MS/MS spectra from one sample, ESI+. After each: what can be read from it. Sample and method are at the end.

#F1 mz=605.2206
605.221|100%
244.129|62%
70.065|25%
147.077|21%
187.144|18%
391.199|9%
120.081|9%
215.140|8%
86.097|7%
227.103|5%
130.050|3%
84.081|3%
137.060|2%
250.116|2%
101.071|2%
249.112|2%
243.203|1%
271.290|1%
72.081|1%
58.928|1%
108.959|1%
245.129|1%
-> By mass alone: 147.077 C5H11N2O3+, 120.081 C8H10N+, 86.097 C5H12N+, 70.065 C4H8N+. Possible markers: 70.065 (proline immonium). Retention time: 2.0 min.

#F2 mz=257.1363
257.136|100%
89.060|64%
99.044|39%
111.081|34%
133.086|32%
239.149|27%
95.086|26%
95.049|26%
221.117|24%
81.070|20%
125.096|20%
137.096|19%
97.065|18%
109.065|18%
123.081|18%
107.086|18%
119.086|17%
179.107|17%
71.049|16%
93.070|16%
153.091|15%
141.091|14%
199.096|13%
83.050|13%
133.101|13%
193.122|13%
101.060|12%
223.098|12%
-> C11H22NaO5+; most likely C11H22O5 as [M+Na]+. No structure assigned. Another ion of the same compound would help confirm this. Retention time: 2.0 min.
Annotated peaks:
257.136: precursor
179.107: C11H15O2+ (H7NaO3 lost)
153.091: C9H13O2+ (C2H9NaO3 lost)
141.091: C8H13O2+ (C3H9NaO3 lost)
137.096: C9H13O+ (C2H9NaO4 lost)
133.101: C10H13+ (CH9NaO5 lost)
133.086: C6H13O3+ (C5H9NaO2 lost)
125.096: C8H13O+ (C3H9NaO4 lost)
123.081: C8H11O+ (C3H11NaO4 lost)
119.086: C9H11+ (C2H11NaO5 lost)
111.081: C7H11O+ (C4H11NaO4 lost)
109.065: C7H9O+ (C4H13NaO4 lost)
107.086: C8H11+ (C3H11NaO5 lost)
101.060: C5H9O2+ (C6H13NaO3 lost)
99.044: C5H7O2+ (C6H15NaO3 lost)
97.065: C6H9O+ (C5H13NaO4 lost)
95.086: C7H11+ (C4H11NaO5 lost)
95.049: C6H7O+ (C5H15NaO4 lost)
93.070: C7H9+ (C4H13NaO5 lost)
89.060: C4H9O2+ (C7H13NaO3 lost)
83.050: C5H7O+ (C6H15NaO4 lost)
81.070: C6H9+ (C5H13NaO5 lost)
71.049: C4H7O+ (C7H15NaO4 lost)

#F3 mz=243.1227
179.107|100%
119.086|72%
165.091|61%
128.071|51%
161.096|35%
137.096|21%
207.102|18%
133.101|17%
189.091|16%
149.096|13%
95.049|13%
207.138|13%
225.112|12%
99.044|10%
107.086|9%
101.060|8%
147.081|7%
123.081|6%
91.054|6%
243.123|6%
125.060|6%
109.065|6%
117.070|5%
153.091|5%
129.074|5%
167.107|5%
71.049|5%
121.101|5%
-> C12H19O5+; most likely C12H18O5 as [M+H]+. No structure assigned. Retention time: 2.0 min.
Annotated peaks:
243.123: precursor
225.112: C12H17O4+ (H2O lost)
207.102: C12H15O3+ (2 H2O lost)
189.091: C12H13O2+ (3 H2O lost)
179.107: C11H15O2+ (CH2O2 + H2O lost)
167.107: C10H15O2+ (C2H4O3 lost)
165.091: C10H13O2+ (C2H6O3 lost)
161.096: C11H13O+ (CH6O4 lost)
153.091: C9H13O2+ (C3H6O3 lost)
149.096: C10H13O+ (C2H6O4 lost)
147.081: C10H11O+ (C2H8O4 lost)
137.096: C9H13O+ (C3H6O4 lost)
133.101: C10H13+ (C2H6O5 lost)
125.060: C7H9O2+ (C5H10O3 lost)
123.081: C8H11O+ (C4H8O4 lost)
121.101: C9H13+ (C3H6O5 lost)
119.086: C9H11+ (C3H8O5 lost)
117.070: C9H9+ (C3H10O5 lost)
109.065: C7H9O+ (C5H10O4 lost)
107.086: C8H11+ (C4H8O5 lost)
101.060: C5H9O2+ (C7H10O3 lost)
99.044: C5H7O2+ (C7H12O3 lost)
95.049: C6H7O+ (C6H12O4 lost)
91.054: C7H7+ (C5H12O5 lost)
71.049: C4H7O+ (C8H12O4 lost)

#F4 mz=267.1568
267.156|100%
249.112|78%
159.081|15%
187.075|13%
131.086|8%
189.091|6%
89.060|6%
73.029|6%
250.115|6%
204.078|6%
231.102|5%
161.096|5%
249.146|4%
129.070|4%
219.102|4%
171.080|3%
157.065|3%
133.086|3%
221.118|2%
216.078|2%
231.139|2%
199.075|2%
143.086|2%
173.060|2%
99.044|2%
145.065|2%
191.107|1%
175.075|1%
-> Best ion formula, uncertain: C13H24NaO4+. This scan alone may not settle the call. Retention time: 2.0 min.

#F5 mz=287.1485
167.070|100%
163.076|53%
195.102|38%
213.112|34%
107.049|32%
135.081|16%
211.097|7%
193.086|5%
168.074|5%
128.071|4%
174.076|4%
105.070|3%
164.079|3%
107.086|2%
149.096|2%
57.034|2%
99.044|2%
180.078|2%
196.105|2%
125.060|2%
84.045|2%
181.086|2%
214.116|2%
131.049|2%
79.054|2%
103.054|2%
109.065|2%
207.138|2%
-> C14H23O6+; most likely C14H22O6 as [M+H]+. No structure assigned. Retention time: 2.0 min.
Annotated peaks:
213.112: C11H17O4+ (C3H6O2 lost)
211.097: C11H15O4+ (C3H8O2 lost)
195.102: C11H15O3+ (C3H8O3 lost)
193.086: C11H13O3+ (C3H10O3 lost)
167.070: C9H11O3+ (C5H12O3 lost)
135.081: C9H11O+ (C5H12O5 lost)
107.049: C7H7O+ (C7H16O5 lost)
Ranked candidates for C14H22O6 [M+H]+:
COc1cc(CCCO)cc(OC)c1OC(CO)CO (14%)
other (86%)

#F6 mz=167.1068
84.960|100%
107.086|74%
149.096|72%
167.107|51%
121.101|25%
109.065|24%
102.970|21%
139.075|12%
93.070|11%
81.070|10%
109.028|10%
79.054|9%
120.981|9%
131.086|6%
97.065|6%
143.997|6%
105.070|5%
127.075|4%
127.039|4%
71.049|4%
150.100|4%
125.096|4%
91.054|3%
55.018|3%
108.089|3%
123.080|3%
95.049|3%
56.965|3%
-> The ion is C10H15O2+. Retention time: 2.0 min.
Annotated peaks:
167.107: precursor
149.096: C10H13O+ (H2O lost)
139.075: C8H11O2+ (C2H4 lost)
131.086: C10H11+ (2 H2O lost)
127.075: C7H11O2+ (C3H4 lost)
121.101: C9H13+ (CH2O2 lost)
109.065: C7H9O+ (C3H6O lost)
109.028: C6H5O2+ (C4H10 lost)
107.086: C8H11+ (C2H4O2 lost)
105.070: C8H9+ (C2H6O2 lost)
97.065: C6H9O+ (C4H6O lost)
93.070: C7H9+ (C3H6O2 lost)
81.070: C6H9+ (C4H6O2 lost)
79.054: C6H7+ (C4H8O2 lost)
71.049: C4H7O+ (C6H8O lost)

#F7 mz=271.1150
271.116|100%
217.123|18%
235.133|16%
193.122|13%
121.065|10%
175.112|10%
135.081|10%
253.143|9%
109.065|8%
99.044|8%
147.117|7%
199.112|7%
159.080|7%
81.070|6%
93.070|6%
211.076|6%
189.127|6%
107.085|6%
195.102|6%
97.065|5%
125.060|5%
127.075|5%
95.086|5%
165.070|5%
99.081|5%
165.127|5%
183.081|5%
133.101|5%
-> The ion is C11H20NaO6+. Another ion of the same compound would help confirm this. Retention time: 2.0 min.
Annotated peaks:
271.116: precursor
195.102: C11H15O3+ (H5NaO3 lost)
135.081: C9H11O+ (C2H9NaO5 lost)
133.101: C10H13+ (CH7NaO6 lost)
127.075: C7H11O2+ (C4H9NaO4 lost)
125.060: C7H9O2+ (C4H11NaO4 lost)
121.065: C8H9O+ (C3H11NaO5 lost)
109.065: C7H9O+ (C4H11NaO5 lost)
107.085: C8H11+ (C3H9NaO6 lost)
99.081: C6H11O+ (C5H9NaO5 lost)
99.044: C5H7O2+ (C6H13NaO4 lost)
97.065: C6H9O+ (C5H11NaO5 lost)
95.086: C7H11+ (C4H9NaO6 lost)
93.070: C7H9+ (C4H11NaO6 lost)
81.070: C6H9+ (C5H11NaO6 lost)

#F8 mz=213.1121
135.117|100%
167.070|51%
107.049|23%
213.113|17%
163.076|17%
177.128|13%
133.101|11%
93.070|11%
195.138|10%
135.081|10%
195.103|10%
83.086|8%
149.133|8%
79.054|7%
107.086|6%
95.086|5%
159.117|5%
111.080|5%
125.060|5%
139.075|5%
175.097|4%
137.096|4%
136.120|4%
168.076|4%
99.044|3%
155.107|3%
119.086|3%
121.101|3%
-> C11H17O4+; most likely C11H16O4 as [M+H]+. No structure assigned. Retention time: 2.0 min.
Annotated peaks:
213.113: precursor
175.097: C8H15O4+ (C3H2 lost)
167.070: C9H11O3+ (C2H6O lost)
163.076: C10H11O2+ (CH6O2 lost)
139.075: C8H11O2+ (C3H6O2 lost)
135.117: C10H15+ (CH2O4 lost)
135.081: C9H11O+ (C2H6O3 lost)
133.101: C10H13+ (CH4O4 lost)
125.060: C7H9O2+ (C4H8O2 lost)
111.080: C7H11O+ (C4H6O3 lost)
107.086: C8H11+ (C3H6O4 lost)
107.049: C7H7O+ (C4H10O3 lost)
95.086: C7H11+ (C4H6O4 lost)
93.070: C7H9+ (C4H8O4 lost)
83.086: C6H11+ (C5H6O4 lost)
79.054: C6H7+ (C5H10O4 lost)
Ranked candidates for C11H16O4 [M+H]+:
4-(3-hydroxypropyl)-2,6-dimethoxyphenol, COc1cc(CCCO)cc(OC)c1O (15%)
other (85%)

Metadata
Source given for the study: environmental samples
Instrument: Q Exactive
Study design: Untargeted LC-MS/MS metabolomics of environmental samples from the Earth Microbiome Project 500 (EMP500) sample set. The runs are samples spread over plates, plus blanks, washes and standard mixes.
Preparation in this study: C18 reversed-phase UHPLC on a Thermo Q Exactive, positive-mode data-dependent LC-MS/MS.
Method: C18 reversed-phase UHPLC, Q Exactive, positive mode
Project: EMP 500 Metabolomics
